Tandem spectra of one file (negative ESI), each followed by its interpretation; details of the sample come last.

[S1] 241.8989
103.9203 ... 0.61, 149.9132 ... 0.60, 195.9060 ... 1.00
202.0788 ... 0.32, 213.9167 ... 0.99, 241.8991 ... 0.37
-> Reads as inorganic or metal-containing ion.

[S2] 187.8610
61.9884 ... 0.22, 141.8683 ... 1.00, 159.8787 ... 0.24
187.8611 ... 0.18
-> Reads as inorganic or metal-containing ion.

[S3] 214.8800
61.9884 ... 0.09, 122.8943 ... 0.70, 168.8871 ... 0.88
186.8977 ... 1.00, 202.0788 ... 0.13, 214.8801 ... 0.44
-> Reads as inorganic or metal-containing ion.

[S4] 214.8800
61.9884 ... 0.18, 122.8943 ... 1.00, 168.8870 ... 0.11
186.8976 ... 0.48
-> Reads as inorganic or metal-containing ion.

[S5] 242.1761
103.9203 ... 0.33, 116.0718 ... 1.00 [C5H10NO2- (loss of C8H14O)], 242.1761 ... 0.56 [C13H24NO3- precursor]
-> Likely formula C13H25NO3 ([M-H]-, ion C13H24NO3-).

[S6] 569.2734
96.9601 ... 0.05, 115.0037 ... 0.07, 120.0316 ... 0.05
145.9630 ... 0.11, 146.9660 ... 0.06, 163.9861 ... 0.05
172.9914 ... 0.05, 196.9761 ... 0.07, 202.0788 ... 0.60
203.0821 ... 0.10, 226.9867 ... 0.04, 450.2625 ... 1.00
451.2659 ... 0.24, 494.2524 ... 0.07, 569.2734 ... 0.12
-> Ion formula C25H46O12P-; adduct and structure open. This scan alone may not settle the call.

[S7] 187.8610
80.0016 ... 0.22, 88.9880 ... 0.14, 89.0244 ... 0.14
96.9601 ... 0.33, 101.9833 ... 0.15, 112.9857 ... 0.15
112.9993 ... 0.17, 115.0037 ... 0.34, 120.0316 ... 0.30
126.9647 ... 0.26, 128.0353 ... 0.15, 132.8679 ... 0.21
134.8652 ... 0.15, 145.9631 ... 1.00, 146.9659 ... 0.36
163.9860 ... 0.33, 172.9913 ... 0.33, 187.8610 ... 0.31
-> Reads as inorganic or metal-containing ion. This scan alone may not settle the call.

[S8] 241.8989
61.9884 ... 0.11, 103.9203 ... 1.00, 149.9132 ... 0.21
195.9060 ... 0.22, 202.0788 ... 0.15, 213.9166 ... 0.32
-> Reads as inorganic or metal-containing ion.
